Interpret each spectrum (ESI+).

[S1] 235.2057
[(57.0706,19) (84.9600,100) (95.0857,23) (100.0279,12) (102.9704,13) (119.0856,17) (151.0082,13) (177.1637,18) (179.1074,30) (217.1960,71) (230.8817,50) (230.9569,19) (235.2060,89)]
Ion formula probably C16H27O+. RT = 0.2 min

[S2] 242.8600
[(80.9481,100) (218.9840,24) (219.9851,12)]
Reads as inorganic or metal-containing ion. RT = 0.3 min

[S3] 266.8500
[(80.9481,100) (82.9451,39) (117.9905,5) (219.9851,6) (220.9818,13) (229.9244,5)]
Reads as inorganic or metal-containing ion. RT = 0.3 min

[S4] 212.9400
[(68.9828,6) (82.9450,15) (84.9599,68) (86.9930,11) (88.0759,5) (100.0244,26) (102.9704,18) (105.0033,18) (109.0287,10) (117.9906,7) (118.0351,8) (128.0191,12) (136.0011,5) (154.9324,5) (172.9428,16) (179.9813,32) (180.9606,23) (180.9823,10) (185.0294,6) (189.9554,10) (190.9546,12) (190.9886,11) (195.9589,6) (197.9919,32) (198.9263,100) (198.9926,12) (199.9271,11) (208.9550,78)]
Reads as inorganic or metal-containing ion. RT = 0.3 min

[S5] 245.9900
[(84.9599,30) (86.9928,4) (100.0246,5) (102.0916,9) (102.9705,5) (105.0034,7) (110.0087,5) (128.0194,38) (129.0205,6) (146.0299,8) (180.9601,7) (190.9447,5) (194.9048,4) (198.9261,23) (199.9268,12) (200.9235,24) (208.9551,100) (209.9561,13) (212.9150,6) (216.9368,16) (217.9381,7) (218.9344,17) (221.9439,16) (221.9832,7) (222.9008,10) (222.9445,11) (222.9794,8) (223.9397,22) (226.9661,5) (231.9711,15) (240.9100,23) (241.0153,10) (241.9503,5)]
Reads as inorganic or metal-containing ion. RT = 0.4 min

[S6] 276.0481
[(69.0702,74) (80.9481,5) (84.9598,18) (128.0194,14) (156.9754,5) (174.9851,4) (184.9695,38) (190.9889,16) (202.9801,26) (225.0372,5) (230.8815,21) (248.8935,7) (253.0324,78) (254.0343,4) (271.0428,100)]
Ion formula probably C11H11NNaO6+. This ion alone may not settle the call. Some main peaks are unassigned, so the spectrum may be mixed. RT = 0.4 min

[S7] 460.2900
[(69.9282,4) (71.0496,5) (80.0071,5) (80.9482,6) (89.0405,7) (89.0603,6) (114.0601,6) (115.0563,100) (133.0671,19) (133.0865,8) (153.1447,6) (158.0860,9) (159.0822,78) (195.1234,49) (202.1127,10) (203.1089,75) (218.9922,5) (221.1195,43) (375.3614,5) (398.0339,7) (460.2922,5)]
Low-mass fragments fit 133.0865 C6H13O3+, 89.0603 C4H9O2+, 71.0496 C4H7O+. No formula scored well. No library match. RT = 0.5 min

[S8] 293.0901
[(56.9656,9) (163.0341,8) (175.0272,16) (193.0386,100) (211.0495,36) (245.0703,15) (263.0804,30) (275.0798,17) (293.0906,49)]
Ion formula probably C12H18KN2O4+. This ion alone may not settle the call. RT = 0.6 min.
Peaks: 293.0906: C12H18KN2O4+ (precursor); 275.0798: C12H16KN2O3+; 263.0804: C11H16KN2O3+; 193.0386: C7H10KN2O2+; 175.0272: C7H8KN2O+

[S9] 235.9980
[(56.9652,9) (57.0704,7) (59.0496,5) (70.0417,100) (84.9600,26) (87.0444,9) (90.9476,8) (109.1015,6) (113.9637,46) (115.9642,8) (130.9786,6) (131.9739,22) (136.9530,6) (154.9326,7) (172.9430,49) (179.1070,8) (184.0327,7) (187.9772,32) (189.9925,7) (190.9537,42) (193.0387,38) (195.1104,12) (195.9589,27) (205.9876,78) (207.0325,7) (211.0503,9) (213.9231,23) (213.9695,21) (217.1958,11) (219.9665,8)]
Reads as inorganic or metal-containing ion. RT = 0.6 min

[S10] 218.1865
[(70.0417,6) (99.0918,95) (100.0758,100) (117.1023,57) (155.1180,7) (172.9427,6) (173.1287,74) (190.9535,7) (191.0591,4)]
C10H24N3O2+; most likely C10H20N2O2 as [M+NH4]+. No structure assigned. RT = 0.6 min.
Peaks: 173.1287: C8H17N2O2+; 155.1180: C8H15N2O+; 117.1023: C5H13N2O+; 100.0758: C5H10NO+; 99.0918: C5H11N2+

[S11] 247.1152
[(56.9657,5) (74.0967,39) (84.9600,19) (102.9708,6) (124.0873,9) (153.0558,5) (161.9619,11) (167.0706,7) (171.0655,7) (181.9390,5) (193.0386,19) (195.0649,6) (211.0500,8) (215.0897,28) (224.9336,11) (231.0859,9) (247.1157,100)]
Ion formula probably C9H20NaO6+. A better scan would help confirm this. RT = 0.7 min

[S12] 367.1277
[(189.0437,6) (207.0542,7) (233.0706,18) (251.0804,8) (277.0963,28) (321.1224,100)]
Neutral losses: CH2O2 to 321.1224. Tentative formulas, best first: C12H23N4O7S+ (score 0.17, explains 71%). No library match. RT = 1.4 min

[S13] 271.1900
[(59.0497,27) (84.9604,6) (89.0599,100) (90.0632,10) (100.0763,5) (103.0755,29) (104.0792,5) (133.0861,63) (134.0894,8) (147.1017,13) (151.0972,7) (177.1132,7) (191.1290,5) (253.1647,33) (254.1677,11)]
Low-mass fragments fit 147.1017 C7H15O3+, 133.0861 C6H13O3+, 103.0755 C5H11O2+, 89.0599 C4H9O2+, 59.0497 C3H7O+. No formula scored well. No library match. RT = 1.6 min

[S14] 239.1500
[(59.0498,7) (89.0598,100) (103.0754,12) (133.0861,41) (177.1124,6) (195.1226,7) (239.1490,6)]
[M+H]+ of C10H22O6; probably pentaethylene glycol, OCCOCCOCCOCCOCCO or a near isomer. Class: Organooxygen compounds. RT = 1.8 min.
Chance of each structure for C10H22O6 [M+H]+: 0.43 pentaethylene glycol, OCCOCCOCCOCCOCCO; 0.57 other
Peaks: 239.1490: C10H23O6+ (precursor); 195.1226: C8H19O5+; 177.1124: C8H17O4+; 133.0861: C6H13O3+; 103.0754: C5H11O2+; 89.0598: C4H9O2+; 59.0498: C3H7O+

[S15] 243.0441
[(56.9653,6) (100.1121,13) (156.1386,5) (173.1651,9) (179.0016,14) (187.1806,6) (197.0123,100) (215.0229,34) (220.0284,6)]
No formula scored well. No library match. RT = 2.2 min

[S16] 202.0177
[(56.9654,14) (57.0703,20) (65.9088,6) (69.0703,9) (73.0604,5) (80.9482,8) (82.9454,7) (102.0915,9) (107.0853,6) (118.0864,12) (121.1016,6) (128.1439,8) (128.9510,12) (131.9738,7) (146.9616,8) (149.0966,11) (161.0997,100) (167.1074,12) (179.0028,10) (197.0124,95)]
No formula scored well. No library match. RT = 2.3 min

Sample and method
Source given for the study: environmental samples
MS platform: Q Exactive
Preparation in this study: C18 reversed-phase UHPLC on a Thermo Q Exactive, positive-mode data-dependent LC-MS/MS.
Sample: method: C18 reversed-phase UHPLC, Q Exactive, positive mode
Title: EMP 500 Metabolomics
Accession: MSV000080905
